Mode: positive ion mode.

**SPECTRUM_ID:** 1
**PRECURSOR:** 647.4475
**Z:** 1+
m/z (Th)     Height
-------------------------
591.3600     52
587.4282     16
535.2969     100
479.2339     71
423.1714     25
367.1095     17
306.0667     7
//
Precursor loses C2H4O2 to 587.4282. The ion is C36H64NaO8+. A better scan would help confirm this. Some main peaks are unassigned, so the spectrum may be mixed. RT = 396 s

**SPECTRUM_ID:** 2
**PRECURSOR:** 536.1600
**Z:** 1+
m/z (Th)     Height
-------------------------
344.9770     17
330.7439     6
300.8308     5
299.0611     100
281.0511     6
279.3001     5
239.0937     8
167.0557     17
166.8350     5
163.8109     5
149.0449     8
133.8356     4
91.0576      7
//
Likely siloxane background ion. RT = 405 s

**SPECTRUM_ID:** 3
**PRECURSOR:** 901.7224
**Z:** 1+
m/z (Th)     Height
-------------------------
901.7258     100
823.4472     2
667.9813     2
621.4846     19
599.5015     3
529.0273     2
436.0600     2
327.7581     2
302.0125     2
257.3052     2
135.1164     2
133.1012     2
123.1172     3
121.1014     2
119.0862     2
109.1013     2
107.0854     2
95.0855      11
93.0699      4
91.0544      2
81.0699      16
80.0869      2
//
Tentative composition C57H98NaO6+. RT = 408 s

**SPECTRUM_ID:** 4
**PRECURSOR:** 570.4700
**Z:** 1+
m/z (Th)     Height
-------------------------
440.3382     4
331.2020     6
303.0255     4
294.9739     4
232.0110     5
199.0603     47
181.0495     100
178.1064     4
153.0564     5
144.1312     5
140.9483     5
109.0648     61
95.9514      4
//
Likely formula C33H60O6 ([M+NH4]+, ion C33H64NO6+). RT = 413 s.
Structure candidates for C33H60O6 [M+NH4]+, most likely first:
  0.19 tris(2-ethylhexyl) cyclohexane-1,2,4-tricarboxylate, CCCCC(CC)COC(=O)C1CCC(C(=O)OCC(CC)CCCC)C(C(=O)OCC(CC)CCCC)C1
  0.05 tris(2-ethylhexyl) cyclohexane-1,2,3-tricarboxylate, CCCCC(CC)COC(=O)C1CCCC(C(=O)OCC(CC)CCCC)C1C(=O)OCC(CC)CCCC
  0.05 tris(2-ethylhexyl) cyclohexane-1,3,5-tricarboxylate, CCCCC(CC)COC(=O)C1CC(C(=O)OCC(CC)CCCC)CC(C(=O)OCC(CC)CCCC)C1
  0.04 tris(6-methylheptyl) cyclohexane-1,2,4-tricarboxylate, CC(C)CCCCCOC(=O)C1CCC(C(=O)OCCCCCC(C)C)C(C(=O)OCCCCCC(C)C)C1
  0.04 trioctyl cyclohexane-1,2,4-tricarboxylate, CCCCCCCCOC(=O)C1CCC(C(=O)OCCCCCCCC)C(C(=O)OCCCCCCCC)C1
  0.63 something else

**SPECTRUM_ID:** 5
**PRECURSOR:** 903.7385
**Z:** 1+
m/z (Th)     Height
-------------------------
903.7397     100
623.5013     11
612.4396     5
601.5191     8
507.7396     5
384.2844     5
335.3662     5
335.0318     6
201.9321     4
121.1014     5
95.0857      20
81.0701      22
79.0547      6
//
Likely formula C57H100O6 ([M+Na]+, ion C57H100NaO6+). A better scan would help confirm this. RT = 429 s

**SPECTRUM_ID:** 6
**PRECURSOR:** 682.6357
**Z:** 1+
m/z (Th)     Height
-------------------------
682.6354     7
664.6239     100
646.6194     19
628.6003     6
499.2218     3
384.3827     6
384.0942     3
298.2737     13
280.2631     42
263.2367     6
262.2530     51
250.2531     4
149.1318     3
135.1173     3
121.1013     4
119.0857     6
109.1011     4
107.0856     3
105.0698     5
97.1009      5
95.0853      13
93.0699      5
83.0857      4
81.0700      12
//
Precursor loses H2O to 664.6239. Main product ions: 664.6239 C42H82NO4+, 298.2737 C18H36NO2+, 280.2631 C18H34NO+, 262.2530 C18H32N+, 95.0853 C7H11+, 81.0700 C6H9+. Likely formula C42H83NO5 ([M+H]+, ion C42H84NO5+). RT = 437 s

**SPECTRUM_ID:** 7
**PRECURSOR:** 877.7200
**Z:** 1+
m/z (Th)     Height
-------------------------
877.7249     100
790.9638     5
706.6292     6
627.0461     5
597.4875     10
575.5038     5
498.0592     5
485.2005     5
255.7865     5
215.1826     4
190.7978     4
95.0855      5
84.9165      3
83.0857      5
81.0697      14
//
Fragments with one fitting formula: 95.0855 C7H11+, 83.0857 C6H11+, 81.0697 C6H9+. RT = 437 s

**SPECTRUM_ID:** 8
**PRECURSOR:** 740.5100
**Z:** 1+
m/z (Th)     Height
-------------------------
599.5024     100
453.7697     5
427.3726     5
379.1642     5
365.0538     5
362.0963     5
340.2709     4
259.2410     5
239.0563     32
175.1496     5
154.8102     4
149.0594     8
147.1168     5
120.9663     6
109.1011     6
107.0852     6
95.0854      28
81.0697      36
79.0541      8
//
Fragments with one fitting formula: 95.0854 C7H11+, 81.0697 C6H9+, 79.0541 C6H7+. RT = 440 s

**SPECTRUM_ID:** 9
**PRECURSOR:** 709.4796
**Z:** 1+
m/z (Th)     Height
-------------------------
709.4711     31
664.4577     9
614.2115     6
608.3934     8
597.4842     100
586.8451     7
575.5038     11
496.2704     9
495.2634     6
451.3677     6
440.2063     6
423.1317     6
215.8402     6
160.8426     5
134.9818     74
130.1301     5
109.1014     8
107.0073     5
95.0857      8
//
Likely formula C38H71O8P ([M+Na]+, ion C38H71NaO8P+). A better scan would help confirm this. RT = 451 s.
Structure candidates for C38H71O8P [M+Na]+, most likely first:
  0.30 CCCCCC=CCC=CCCCCCCCC(=O)OC(COC(=O)CCCCCCCCCCCCCCC)COP(=O)(O)OC
  0.04 CCCC=CCC=CCCCCCCCC(=O)OC(COC(=O)CCCCCCCCCCCCCCCCC)COP(=O)(O)OC
  0.04 CCCCCCC=CCC=CCCCCCCCC(=O)OC(COC(=O)CCCCCCCCCCCCCC)COP(=O)(O)OC
  0.04 CCCCC=CCCCCCCCC(=O)OCC(COP(=O)(O)OC)OC(=O)CCCCCCCCCC=CCCCCCCCC
  0.03 CCCCC=CCC=CCCCCCCCC(=O)OC(COC(=O)CCCCCCCCCCCCCCCC)COP(=O)(O)OC
  0.55 something else

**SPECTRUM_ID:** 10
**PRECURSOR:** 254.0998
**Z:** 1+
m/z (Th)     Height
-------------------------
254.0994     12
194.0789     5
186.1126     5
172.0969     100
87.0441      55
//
[M+Na]+ of C10H17NO5; best candidate, uncertain: 2-[acetyl(2-acetyloxyethyl)amino]ethyl acetate, CC(=O)OCCN(CCOC(C)=O)C(C)=O. RT = 451 s.
Structure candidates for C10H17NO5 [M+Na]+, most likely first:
  0.65 2-[acetyl(2-acetyloxyethyl)amino]ethyl acetate, CC(=O)OCCN(CCOC(C)=O)C(C)=O
  0.35 something else

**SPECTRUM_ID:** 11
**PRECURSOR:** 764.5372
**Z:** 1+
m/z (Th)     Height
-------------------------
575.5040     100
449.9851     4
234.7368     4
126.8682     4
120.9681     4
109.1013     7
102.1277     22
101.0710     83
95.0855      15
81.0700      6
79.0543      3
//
Fragments with one fitting formula: 102.1277 C6H16N+, 101.0710 C4H9N2O+, 95.0855 C7H11+. RT = 453 s

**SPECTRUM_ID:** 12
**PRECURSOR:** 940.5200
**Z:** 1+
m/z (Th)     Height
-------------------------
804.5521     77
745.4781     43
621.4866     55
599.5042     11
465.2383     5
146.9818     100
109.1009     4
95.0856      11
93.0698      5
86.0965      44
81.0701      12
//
Fragments with one fitting formula: 95.0856 C7H11+, 86.0965 C5H12N+, 81.0701 C6H9+. RT = 462 s

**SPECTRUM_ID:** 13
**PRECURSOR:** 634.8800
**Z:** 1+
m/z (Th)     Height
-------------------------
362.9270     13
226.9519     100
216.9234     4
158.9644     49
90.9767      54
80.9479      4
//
Likely inorganic or metal-containing ion. RT = 464 s

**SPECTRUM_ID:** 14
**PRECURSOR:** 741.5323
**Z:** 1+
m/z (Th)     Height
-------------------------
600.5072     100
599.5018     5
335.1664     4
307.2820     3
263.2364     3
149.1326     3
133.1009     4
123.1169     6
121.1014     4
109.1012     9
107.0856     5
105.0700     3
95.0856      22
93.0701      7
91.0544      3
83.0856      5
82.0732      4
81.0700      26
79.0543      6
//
Fragments with one fitting formula: 109.1012 C8H13+, 95.0856 C7H11+, 81.0700 C6H9+. RT = 464 s

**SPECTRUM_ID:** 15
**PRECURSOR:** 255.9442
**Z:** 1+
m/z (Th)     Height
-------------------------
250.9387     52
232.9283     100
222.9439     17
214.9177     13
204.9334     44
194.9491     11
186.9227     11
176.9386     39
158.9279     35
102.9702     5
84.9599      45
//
Likely inorganic or metal-containing ion. RT = 469 s

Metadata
Species: Zea mays
Acquired on: Q-Exactive
Preparation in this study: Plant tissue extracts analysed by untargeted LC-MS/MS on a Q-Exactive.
Material: root
Time: time point T4
Treatment: uninoculated control
Project: Corn Time Laps II
Keywords: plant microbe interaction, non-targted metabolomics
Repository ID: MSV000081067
